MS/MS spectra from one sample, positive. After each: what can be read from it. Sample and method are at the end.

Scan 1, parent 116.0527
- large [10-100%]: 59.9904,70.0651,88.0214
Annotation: C5H10NS+; most likely C5H9NS as [M+H]+. No structure assigned. Confidence 0.86. It comes off at 545 s.
Chance of each structure for C5H9NS [M+H]+: Butyl isothiocyanate, CCCCN=C=S, p=11%; butyl thiocyanate, CCCCSC#N, p=3%; none of these, p=86%
Peak formulas, by exact mass: 88.0214 C3H6NS+ loss of C2H4; 70.0651 C4H8N+ loss of CH2S; 59.9904 CH2NS+ loss of C4H8

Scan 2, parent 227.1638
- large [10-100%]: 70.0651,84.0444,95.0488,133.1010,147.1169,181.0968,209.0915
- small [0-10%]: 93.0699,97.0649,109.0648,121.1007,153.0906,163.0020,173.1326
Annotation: By mass alone: 121.1007 C9H13+, 109.0648 C7H9O+, 97.0649 C6H9O+, 95.0488 C6H7O+, 93.0699 C7H9+. It comes off at 248 s.

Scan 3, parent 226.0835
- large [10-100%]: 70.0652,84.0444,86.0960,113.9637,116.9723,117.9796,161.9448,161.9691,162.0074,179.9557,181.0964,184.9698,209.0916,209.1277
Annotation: By mass alone: 86.0960 C5H12N+, 84.0444 C4H6NO+, 70.0652 C4H8N+. Often a marker: 84.0444 (glutamate or glutamine fragment), 70.0652 (proline immonium); isomers are possible. It comes off at 92 s.

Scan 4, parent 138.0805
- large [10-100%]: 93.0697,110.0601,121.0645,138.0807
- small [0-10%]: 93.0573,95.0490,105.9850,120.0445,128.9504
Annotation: By mass alone: 110.0601 C6H8NO+, 93.0697 C7H9+. It comes off at 400 s.

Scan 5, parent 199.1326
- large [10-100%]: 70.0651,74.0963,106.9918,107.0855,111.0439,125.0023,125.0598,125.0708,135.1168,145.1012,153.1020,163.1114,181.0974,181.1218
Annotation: Mass differences fit H2O to 181.1218, 2 H2O to 163.1114, 3 H2O to 145.1012, CH2O2 + H2O to 135.1168. By mass alone: 153.1020 C8H13N2O+, 135.1168 C10H15+, 125.0708 C6H9N2O+, 125.0598 C7H9O2+, 111.0439 C6H7O2+, 107.0855 C8H11+, 74.0963 C4H12N+. It comes off at 511 s.

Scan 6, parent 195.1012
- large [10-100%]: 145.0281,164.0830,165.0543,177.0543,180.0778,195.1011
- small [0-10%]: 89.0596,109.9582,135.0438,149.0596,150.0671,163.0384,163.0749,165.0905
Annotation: Composition C11H15O3+; not identified further. Confidence 1.00. It comes off at 276 s.
Peak formulas, by exact mass: 195.1011 C11H15O3+ precursor; 180.0778 C10H12O3+•; 165.0905 C10H13O2+ loss of CH2O; 165.0543 C9H9O3+ loss of C2H6; 164.0830 C10H12O2+•; 163.0749 C10H11O2+ loss of CH4O; 149.0596 C9H9O2+ loss of C2H6O; 135.0438 C8H7O2+ loss of C3H8O

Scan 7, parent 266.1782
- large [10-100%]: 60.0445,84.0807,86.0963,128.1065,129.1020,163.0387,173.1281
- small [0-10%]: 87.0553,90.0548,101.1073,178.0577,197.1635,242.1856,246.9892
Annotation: By mass alone: 90.0548 C3H8NO2+, 86.0963 C5H12N+, 60.0445 C2H6NO+. Often a marker: 86.0963 (leucine or isoleucine immonium); isomers are possible. It comes off at 228 s.

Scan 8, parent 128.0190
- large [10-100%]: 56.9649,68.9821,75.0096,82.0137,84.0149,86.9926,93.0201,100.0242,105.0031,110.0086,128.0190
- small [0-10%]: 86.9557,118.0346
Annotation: Reads as magnesium adduct ion (MgC3H6NO3+). Confidence 0.69. It comes off at 45 s.

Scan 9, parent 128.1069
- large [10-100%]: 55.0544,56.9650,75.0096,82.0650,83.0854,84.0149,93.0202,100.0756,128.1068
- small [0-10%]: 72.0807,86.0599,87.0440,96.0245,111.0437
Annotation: Composition C7H14NO+; not identified further. It comes off at 309 s.

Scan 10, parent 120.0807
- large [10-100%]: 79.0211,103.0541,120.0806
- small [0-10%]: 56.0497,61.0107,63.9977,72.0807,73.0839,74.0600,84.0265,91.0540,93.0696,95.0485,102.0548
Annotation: Composition C8H10N+; not identified further. It comes off at 619 s.

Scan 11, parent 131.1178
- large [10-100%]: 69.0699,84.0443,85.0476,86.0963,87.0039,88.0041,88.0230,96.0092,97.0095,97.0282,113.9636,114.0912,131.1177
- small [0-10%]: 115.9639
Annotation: C6H15N2O+; most likely C6H14N2O as [M+H]+. No structure assigned. Some main peaks are unassigned, so the spectrum may be mixed. It comes off at 214 s.

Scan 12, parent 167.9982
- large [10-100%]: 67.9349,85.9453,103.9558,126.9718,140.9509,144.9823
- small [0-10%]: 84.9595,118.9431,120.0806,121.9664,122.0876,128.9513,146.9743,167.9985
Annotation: Reads as inorganic or metal-containing ion. Confidence 0.80. It comes off at 811 s.

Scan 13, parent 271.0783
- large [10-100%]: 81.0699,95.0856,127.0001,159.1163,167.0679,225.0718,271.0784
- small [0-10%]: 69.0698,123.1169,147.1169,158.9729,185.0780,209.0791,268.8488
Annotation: C10H16NaO7+; most likely C10H16O7 as [M+Na]+. No structure assigned. Confidence 0.89. It comes off at 279 s.
Peak formulas, by exact mass: 271.0784 C10H16NaO7+ precursor; 209.0791 C9H14NaO4+ loss of CH2O3; 185.0780 C7H14NaO4+ loss of C3H2O3; 167.0679 C7H12NaO3+ loss of C3H4O4; 127.0001 C3H4NaO4+ loss of C7H12O3; 95.0856 C7H11+ loss of C3H5NaO7; 81.0699 C6H9+ loss of C4H7NaO7; 69.0698 C5H9+

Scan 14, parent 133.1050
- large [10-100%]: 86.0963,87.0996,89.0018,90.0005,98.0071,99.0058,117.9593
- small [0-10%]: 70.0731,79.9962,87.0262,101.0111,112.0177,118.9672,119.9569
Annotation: Composition C6H14NO2+; not identified further. What was isolated is the M+1 isotope of that ion. It comes off at 810 s.

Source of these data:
Species: Nicotiana benthamiana
MS platform: Q Exactive
Study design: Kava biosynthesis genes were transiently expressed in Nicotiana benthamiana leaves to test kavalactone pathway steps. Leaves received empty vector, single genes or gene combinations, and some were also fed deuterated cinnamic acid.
Genotype: empty vector control
Data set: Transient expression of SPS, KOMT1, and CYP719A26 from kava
